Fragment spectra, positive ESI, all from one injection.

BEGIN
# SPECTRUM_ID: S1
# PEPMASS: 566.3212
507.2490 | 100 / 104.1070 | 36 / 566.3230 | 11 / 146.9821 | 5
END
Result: Likely the lipid LPC 20:4 (C28H50NO7P, [M+Na]+). Elutes at 403 s.
Annotated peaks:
566.3230 C28H50NNaO7P+ (precursor)
507.2490 C25H41NaO7P+
146.9821 C2H5NaO4P+
104.1070 C5H14NO+

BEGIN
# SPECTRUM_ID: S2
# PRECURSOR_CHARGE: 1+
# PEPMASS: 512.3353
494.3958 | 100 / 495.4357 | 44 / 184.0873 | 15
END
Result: The ion is C24H51NO8P+. A better scan would help confirm this. Some main peaks are unassigned, so the spectrum may be mixed. Elutes at 404 s.

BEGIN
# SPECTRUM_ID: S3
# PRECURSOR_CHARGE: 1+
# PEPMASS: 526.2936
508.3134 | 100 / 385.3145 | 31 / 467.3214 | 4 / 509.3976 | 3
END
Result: Tentative composition C30H36N7O2+. A better scan would help confirm this. Elutes at 406 s.

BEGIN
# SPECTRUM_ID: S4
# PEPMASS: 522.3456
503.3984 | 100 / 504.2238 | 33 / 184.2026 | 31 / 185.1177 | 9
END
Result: Tentative composition C26H51NO7P+. What was isolated is the M+2 isotope of that ion. Elutes at 409 s.

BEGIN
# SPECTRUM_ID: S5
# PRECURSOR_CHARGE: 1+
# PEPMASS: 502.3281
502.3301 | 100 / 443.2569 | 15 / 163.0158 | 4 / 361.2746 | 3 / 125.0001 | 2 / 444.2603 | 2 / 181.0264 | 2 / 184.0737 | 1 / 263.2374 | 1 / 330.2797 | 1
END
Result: Tentative composition C26H49NO6P+. Elutes at 414 s.
Annotated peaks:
502.3301 C26H49NO6P+ (precursor)
443.2569 C23H40O6P+
361.2746 C23H37O3+
184.0737 C5H15NO4P+
181.0264 C5H10O5P+
163.0158 C5H8O4P+
125.0001 C2H6O4P+

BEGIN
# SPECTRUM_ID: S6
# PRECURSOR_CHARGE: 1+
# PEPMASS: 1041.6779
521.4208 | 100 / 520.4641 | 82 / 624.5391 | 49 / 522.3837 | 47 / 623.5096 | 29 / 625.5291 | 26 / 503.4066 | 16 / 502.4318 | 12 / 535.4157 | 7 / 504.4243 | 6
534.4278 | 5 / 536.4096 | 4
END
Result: Tentative composition C52H101N2O14P2+. What was isolated is the M+2 isotope of that ion. Elutes at 415 s.

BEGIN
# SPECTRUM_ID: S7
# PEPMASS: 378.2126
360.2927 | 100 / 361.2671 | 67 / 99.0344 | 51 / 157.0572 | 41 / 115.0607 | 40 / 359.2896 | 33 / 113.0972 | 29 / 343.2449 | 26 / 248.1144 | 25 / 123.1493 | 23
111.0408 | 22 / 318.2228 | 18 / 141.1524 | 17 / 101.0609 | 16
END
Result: Tentative composition C17H32NO8+. A better scan would help confirm this. Elutes at 420 s.

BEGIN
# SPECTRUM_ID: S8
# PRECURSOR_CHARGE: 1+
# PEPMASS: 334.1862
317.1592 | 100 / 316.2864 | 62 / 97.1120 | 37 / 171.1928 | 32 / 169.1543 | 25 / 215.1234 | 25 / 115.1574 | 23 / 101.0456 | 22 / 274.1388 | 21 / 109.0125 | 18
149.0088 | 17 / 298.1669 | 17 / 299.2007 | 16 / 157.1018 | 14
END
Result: The ion is C15H28NO7+. A better scan would help confirm this. Elutes at 422 s.

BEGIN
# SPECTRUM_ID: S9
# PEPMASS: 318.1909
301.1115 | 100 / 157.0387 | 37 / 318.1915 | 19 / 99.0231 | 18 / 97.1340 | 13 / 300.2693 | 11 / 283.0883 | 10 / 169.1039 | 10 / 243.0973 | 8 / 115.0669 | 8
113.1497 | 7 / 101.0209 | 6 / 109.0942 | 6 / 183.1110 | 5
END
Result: The ion is C15H28NO6+. A better scan would help confirm this. Some main peaks are unassigned, so the spectrum may be mixed. Elutes at 426 s.

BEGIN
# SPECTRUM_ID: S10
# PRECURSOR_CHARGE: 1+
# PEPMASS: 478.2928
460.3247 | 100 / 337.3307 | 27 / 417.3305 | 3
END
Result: The ion is C23H45NO7P+. A better scan would help confirm this. Some main peaks are unassigned, so the spectrum may be mixed. Elutes at 431 s.

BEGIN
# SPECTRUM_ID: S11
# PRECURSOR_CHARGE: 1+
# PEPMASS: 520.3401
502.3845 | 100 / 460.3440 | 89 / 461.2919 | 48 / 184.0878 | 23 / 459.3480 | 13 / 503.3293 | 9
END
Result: Tentative composition C26H51NO7P+. A better scan would help confirm this. Elutes at 436 s.

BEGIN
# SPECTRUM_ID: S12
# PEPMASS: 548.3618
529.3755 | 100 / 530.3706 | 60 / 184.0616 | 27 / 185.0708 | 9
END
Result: Tentative composition C28H53NO7P+. What was isolated is the M+2 isotope of that ion. Elutes at 439 s.

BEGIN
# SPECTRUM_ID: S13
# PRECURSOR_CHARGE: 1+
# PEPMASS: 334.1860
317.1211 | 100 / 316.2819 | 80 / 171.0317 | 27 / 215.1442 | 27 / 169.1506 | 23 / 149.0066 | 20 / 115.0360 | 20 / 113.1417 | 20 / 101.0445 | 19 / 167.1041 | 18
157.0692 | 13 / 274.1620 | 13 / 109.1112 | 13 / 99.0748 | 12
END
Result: The ion is C15H28NO7+. A better scan would help confirm this. Elutes at 442 s.

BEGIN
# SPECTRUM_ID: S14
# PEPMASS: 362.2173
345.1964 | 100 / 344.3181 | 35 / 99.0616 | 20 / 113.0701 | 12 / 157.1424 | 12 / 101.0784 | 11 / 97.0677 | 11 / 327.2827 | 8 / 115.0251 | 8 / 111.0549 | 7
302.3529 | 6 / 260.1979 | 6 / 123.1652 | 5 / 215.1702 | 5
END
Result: The ion is C17H32NO7+. A better scan would help confirm this. Elutes at 443 s.

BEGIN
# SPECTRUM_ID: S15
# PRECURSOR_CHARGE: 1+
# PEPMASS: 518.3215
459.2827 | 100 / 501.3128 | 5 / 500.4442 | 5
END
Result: Tentative composition C24H50NNaO7P+. A better scan would help confirm this. Elutes at 445 s.

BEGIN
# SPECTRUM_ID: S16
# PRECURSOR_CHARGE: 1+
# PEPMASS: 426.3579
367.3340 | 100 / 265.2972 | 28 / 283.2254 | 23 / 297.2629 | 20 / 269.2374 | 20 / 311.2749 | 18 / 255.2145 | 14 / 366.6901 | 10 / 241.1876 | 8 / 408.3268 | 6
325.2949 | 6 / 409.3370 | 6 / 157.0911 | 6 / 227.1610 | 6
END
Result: Tentative composition C25H48NO4+. A better scan would help confirm this. Elutes at 448 s.

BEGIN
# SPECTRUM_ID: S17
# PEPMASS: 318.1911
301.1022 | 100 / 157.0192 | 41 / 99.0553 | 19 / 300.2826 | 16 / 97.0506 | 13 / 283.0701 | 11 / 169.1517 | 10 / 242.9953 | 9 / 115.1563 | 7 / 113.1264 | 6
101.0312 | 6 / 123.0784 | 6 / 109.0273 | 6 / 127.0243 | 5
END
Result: The ion is C15H28NO6+. A better scan would help confirm this. Some main peaks are unassigned, so the spectrum may be mixed. Elutes at 449 s.

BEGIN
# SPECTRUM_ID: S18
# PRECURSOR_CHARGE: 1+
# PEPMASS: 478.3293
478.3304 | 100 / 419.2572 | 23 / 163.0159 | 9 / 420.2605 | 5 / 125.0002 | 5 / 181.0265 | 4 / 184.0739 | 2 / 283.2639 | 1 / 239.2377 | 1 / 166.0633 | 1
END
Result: Likely the lipid LPC O-16:2 (C24H48NO6P, [M+H]+). Elutes at 451 s.
Annotated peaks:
478.3304 C24H49NO6P+ (precursor)
419.2572 C21H40O6P+
283.2639 C18H35O2+
239.2377 C16H31O+
184.0739 C5H15NO4P+
181.0265 C5H10O5P+
163.0159 C5H8O4P+
125.0002 C2H6O4P+

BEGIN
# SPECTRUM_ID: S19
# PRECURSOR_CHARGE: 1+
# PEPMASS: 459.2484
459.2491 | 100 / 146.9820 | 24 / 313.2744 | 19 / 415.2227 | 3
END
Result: Tentatively C=COP(=O)(O)OCC(O)COC(=O)CCCCCCCCCCCCCCC or a related isomer (C21H41O7P, [M+Na]+). Likely class: Glycerophospholipids. Elutes at 451 s.
Annotated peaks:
459.2491 C21H41NaO7P+ (precursor)
415.2227 C19H37NaO6P+
313.2744 C19H37O3+
146.9820 C2H5NaO4P+
Candidates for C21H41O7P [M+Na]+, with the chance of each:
C=COP(=O)(O)OCC(O)COC(=O)CCCCCCCCCCCCCCC (0.25)
CCCCCCCCCCCCCCCC(=O)OCC(O)COP1(=O)OCCO1 (in silico) (0.10)
none of these (0.65)

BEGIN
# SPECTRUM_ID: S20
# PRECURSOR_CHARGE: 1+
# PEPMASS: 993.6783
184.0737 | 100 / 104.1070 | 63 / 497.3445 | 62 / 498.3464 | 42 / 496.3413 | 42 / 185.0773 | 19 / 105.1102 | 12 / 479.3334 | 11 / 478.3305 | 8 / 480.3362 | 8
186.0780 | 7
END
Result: Tentative composition C48H101N2O14P2+. What was isolated is the M+2 isotope of that ion. Elutes at 453 s.

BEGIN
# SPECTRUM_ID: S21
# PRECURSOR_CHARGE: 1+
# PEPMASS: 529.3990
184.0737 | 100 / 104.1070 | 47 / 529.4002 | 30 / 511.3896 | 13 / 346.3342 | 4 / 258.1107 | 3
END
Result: Precursor loses H2O to 511.3896. Ranked ion formulas (unconfirmed): C32H53N2O4+ 0.80. Top candidate: [M+H]+ of C32H52N2O4. Under C32H53N2O4+: assigned ions: 511.3896 C32H51N2O3+, 104.1070 C5H14NO+. Elutes at 462 s.

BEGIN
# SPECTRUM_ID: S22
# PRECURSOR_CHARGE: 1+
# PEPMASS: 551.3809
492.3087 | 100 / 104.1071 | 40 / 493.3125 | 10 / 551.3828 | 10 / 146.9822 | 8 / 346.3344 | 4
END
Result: Precursor loses C3H9N to 492.3087. Small ions: 104.1071 C5H14NO+. Commonly read as 104.1071 (choline), though other structures fit. Elutes at 462 s.

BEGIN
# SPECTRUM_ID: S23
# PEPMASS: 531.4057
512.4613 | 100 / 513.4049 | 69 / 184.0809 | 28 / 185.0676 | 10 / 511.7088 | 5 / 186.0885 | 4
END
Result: Tentative composition C33H55O5+. A better scan would help confirm this. Some main peaks are unassigned, so the spectrum may be mixed. Elutes at 464 s.

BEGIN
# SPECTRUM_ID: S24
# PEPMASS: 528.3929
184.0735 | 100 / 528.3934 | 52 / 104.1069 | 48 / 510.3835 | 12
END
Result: Precursor loses H2O to 510.3835. Small ions: 104.1069 C5H14NO+. Commonly read as 104.1069 (choline), though other structures fit. Ranked ion formulas (unconfirmed): C28H55N3O4P+ 0.13. Elutes at 465 s.

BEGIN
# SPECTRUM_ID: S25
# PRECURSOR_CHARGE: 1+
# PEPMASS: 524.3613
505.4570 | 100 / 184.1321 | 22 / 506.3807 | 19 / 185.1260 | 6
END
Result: Tentative composition C26H53NO7P+. What was isolated is the M+2 isotope of that ion. Elutes at 465 s.

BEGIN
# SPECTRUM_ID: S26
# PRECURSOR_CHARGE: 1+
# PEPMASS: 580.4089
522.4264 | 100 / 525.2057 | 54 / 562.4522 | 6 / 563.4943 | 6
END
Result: Tentative composition C28H59N3O7P+. A better scan would help confirm this. Elutes at 470 s.

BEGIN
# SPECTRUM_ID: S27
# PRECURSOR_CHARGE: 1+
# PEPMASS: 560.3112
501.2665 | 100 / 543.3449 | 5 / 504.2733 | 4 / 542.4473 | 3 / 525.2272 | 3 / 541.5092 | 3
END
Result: The ion is C26H52KNO7P+. A better scan would help confirm this. Elutes at 471 s.

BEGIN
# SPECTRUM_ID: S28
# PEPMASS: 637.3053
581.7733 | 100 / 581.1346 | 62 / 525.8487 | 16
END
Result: Tentative composition C33H51O8P2+. Another ion of the same compound would help confirm this. Some main peaks are unassigned, so the spectrum may be mixed. Elutes at 472 s.

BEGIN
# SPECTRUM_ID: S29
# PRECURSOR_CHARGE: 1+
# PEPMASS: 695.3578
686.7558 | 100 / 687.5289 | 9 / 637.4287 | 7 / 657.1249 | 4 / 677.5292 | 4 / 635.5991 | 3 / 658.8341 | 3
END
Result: Tentative composition C35H57N2O8P2+. Another ion of the same compound would help confirm this. Some main peaks are unassigned, so the spectrum may be mixed. Elutes at 475 s.

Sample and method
Instrument: LTQ Velos ETD
Run type: pooled QC
Method: LC-MS/MS lipidomics positive mode
Data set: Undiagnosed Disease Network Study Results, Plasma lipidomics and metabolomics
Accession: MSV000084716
